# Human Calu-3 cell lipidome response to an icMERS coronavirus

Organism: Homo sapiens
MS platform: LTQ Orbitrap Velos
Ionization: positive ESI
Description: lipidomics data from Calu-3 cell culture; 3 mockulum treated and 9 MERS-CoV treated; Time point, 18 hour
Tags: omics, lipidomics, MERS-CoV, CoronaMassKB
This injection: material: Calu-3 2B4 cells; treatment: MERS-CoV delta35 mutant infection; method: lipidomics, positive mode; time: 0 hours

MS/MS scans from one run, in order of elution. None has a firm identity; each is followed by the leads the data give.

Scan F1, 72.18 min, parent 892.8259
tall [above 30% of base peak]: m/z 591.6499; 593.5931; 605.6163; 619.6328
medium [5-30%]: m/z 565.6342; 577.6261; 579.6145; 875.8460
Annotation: Ion formula probably C56H110NO6+. This scan alone may not settle the call.

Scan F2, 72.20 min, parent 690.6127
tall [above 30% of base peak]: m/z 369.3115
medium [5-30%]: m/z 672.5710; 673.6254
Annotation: Ion formula probably C47H80NO2+. This scan alone may not settle the call. Some main peaks are unassigned, so the spectrum may be mixed.

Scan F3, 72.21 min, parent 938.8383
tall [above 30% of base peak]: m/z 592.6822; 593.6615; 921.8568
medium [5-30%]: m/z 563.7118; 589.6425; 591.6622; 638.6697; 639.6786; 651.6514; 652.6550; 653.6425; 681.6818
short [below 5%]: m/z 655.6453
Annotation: Ion formula probably C61H110NO5+. The selected precursor is its M+2 isotope peak.

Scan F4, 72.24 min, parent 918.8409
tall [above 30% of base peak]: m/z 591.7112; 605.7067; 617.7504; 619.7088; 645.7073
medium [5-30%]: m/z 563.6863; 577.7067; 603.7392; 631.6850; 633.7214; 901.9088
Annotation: Composition C58H112NO6+; not identified further. This scan alone may not settle the call.

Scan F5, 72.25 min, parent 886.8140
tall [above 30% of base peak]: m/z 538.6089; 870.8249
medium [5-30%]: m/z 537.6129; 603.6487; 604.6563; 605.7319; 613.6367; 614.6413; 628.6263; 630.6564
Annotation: Ion formula probably C57H108NO5+. This scan alone may not settle the call.

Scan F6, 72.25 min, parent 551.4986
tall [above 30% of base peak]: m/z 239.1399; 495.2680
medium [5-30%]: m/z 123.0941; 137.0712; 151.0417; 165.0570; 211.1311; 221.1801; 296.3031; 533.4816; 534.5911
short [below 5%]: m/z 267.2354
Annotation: Composition C35H67O4+; not identified further. This scan alone may not settle the call.

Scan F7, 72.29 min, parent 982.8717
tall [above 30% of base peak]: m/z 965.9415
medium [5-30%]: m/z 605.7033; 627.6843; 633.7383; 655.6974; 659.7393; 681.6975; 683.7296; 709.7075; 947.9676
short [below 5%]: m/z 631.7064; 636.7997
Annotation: Ion formula probably C63H116NO6+. This scan alone may not settle the call. Some main peaks are unassigned, so the spectrum may be mixed.

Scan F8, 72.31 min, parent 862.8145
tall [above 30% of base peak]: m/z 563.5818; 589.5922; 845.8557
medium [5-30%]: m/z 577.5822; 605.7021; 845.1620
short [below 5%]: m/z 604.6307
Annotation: Ion formula probably C55H108NO5+. This scan alone may not settle the call.

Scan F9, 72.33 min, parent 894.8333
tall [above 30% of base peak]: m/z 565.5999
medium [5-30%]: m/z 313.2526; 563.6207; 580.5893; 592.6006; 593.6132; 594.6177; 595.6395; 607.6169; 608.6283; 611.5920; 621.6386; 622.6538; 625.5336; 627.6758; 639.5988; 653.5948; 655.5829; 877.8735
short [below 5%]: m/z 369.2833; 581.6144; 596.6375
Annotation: Ion formula probably C56H110NO6+. The selected precursor is its M+2 isotope peak.

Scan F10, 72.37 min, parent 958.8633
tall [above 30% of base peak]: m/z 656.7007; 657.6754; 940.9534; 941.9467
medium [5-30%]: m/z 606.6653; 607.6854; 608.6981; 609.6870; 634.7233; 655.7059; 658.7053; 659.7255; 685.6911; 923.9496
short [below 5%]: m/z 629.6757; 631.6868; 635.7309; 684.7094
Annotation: Ion formula probably C61H114NO6+. The selected precursor is its M+2 isotope peak.

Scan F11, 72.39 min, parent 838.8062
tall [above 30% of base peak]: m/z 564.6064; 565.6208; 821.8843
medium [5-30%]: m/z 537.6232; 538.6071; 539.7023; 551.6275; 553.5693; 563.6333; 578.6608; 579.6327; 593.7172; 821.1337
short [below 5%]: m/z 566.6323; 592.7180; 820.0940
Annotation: Ion formula probably C53H106NO5+. The selected precursor is its M+2 isotope peak.

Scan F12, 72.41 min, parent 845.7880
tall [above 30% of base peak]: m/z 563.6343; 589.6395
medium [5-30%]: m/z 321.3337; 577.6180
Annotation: Ion formula probably C55H105O5+. This scan alone may not settle the call.

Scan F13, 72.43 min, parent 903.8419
tall [above 30% of base peak]: m/z 603.5837; 604.5637 [C39H74NO3+]
medium [5-30%]: m/z 601.6568; 602.6129; 630.6563; 886.0085; 886.8624
short [below 5%]: m/z 576.6951; 580.6751; 605.6721
Annotation: Ion formula probably C57H111N2O5+. This ion alone may not settle the call. Estimated probability 0.59.

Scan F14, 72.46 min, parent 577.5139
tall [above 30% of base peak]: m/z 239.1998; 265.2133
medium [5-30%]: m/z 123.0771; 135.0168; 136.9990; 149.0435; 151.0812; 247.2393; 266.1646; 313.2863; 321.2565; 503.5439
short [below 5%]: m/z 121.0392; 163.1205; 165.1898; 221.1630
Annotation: Ion formula probably C37H69O4+. This scan alone may not settle the call.

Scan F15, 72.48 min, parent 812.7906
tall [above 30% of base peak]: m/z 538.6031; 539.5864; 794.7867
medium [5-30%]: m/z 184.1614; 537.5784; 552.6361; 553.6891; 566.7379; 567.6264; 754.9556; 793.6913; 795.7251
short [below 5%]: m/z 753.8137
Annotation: Ion formula probably C51H104NO5+. The selected precursor is its M+2 isotope peak.

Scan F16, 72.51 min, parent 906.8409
tall [above 30% of base peak]: m/z 605.6942 [C43H89+]; 607.5935
medium [5-30%]: m/z 577.6551; 579.6231; 633.6625; 889.8249
Annotation: Ion formula probably C57H112NO6+.

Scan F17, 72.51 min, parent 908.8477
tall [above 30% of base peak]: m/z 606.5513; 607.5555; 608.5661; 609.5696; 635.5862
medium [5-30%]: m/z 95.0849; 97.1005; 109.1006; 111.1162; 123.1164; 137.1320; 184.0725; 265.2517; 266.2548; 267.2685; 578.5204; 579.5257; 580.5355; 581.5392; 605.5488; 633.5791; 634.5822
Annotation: Composition C57H112NO6+; not identified further. The selected precursor is its M+2 isotope peak.

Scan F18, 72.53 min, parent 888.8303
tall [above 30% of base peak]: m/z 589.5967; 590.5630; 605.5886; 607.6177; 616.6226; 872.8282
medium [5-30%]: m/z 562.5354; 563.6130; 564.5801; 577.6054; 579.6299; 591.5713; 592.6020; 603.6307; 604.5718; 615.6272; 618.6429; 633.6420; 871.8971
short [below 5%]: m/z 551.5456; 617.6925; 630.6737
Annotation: Ion formula probably C57H110NO5+. This scan alone may not settle the call.

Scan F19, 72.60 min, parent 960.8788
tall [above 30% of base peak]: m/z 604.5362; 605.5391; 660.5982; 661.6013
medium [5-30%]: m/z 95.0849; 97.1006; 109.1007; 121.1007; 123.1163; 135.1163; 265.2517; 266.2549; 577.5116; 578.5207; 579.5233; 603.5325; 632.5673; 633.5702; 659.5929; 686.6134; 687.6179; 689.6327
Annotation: Composition C61H116NO6+; not identified further. The selected precursor is its M+2 isotope peak.

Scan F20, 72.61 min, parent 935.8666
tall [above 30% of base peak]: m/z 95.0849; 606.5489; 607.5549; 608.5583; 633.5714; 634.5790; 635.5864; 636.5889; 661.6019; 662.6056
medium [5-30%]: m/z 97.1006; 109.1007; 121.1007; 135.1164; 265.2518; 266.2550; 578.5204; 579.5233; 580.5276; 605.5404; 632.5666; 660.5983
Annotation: Low-mass fragments fit 135.1164 C10H15+, 121.1007 C9H13+, 109.1007 C8H13+, 97.1006 C7H13+, 95.0849 C7H11+.

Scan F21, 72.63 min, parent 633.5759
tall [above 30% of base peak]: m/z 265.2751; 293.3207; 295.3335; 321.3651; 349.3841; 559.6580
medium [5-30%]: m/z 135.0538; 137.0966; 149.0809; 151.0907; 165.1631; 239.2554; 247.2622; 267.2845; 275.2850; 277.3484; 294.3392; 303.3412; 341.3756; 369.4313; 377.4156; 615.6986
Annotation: Ion formula probably C41H77O4+. This scan alone may not settle the call.

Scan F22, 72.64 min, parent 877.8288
tall [above 30% of base peak]: m/z 577.6282 [C40H81O+]; 578.5980; 604.6036
medium [5-30%]: m/z 576.6306; 603.6006; 606.6611; 860.7565
Annotation: Ion formula probably C55H109N2O5+. This ion alone may not settle the call. Estimated probability 0.55.
